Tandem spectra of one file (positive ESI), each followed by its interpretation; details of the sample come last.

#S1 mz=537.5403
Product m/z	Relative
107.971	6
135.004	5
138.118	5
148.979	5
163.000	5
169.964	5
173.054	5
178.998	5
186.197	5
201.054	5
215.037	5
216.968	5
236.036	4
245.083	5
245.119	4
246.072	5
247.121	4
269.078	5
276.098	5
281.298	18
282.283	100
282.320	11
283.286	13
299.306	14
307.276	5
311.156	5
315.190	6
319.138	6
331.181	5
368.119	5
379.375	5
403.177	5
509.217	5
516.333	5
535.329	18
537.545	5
Ion formula probably C34H69N2O2+. A better scan would help confirm this. Some main peaks are unassigned, so the spectrum may be mixed. RT = 12.8 min

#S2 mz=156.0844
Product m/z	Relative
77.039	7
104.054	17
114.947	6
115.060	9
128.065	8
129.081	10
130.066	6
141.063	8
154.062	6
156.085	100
Ion formula probably C8H14NS+. A better scan would help confirm this. RT = 11.5 min

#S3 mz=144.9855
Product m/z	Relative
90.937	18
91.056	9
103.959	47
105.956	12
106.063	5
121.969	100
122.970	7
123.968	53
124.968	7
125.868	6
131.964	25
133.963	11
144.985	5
Reads as inorganic or metal-containing ion. RT = 12.0 min

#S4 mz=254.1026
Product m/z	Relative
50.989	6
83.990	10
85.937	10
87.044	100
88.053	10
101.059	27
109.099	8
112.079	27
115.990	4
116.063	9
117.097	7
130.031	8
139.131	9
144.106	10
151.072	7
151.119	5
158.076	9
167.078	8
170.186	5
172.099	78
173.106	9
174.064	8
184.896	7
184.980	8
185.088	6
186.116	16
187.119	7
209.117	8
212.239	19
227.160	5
Likely formula C10H17NO5 ([M+Na]+, ion C10H17NNaO5+). A better scan would help confirm this. RT = 13.0 min.
Peak formulas, by exact mass: 172.099 = C8H14NO3+ (C2H3NaO2 lost); 151.072 = C7H12NaO2+; 101.059 = C5H9O2+; 87.044 = C4H7O2+
Ranked candidates for C10H17NO5 [M+Na]+: 2-[acetyl(2-acetyloxyethyl)amino]ethyl acetate, CC(=O)OCCN(CCOC(C)=O)C(C)=O 37%; none of these 63%

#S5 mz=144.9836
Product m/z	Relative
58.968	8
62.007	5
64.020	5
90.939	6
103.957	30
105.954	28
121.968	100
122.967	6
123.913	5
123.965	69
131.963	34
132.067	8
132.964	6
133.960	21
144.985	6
Reads as inorganic or metal-containing ion. RT = 13.6 min

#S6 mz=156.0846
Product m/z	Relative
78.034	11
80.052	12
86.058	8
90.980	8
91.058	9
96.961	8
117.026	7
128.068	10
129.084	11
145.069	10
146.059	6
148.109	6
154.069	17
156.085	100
Ion formula probably C8H14NS+. A better scan would help confirm this. RT = 11.4 min

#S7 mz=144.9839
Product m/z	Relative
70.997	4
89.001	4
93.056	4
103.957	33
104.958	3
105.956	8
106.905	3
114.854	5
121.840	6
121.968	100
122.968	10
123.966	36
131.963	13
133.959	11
Reads as inorganic or metal-containing ion. RT = 13.1 min

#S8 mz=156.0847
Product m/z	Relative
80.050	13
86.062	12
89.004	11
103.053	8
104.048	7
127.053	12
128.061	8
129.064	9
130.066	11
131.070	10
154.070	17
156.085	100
Ion formula probably C8H14NS+. A better scan would help confirm this. RT = 11.4 min

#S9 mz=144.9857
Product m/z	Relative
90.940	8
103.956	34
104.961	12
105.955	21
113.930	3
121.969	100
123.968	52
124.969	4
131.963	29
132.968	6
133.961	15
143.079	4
Reads as inorganic or metal-containing ion. RT = 11.5 min

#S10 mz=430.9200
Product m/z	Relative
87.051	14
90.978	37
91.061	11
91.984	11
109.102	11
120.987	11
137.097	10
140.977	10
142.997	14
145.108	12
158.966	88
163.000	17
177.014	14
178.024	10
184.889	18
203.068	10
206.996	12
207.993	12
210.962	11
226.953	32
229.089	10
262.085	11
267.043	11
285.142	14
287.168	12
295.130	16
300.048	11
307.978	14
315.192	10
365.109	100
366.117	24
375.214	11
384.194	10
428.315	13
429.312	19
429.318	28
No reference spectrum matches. No confident formula. Fragments with one fitting formula: 142.997 C5H3O5+, 109.102 C8H13+. RT = 12.5 min

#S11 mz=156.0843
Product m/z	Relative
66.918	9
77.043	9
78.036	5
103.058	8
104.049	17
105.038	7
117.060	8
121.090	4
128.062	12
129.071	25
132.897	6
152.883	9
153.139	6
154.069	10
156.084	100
Ion formula probably C8H14NS+. A better scan would help confirm this. RT = 11.3 min

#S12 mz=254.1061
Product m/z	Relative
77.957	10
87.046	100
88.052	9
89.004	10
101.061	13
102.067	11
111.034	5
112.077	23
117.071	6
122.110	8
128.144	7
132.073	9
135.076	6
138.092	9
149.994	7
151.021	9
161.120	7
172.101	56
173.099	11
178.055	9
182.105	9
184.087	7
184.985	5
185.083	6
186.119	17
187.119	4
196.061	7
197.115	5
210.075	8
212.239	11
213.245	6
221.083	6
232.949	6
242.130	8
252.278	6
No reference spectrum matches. No confident formula. Fragments with one fitting formula: 128.144 C8H18N+, 101.061 C5H9O2+. RT = 11.4 min

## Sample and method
Species: Homo sapiens
Instrument: maXis
Sample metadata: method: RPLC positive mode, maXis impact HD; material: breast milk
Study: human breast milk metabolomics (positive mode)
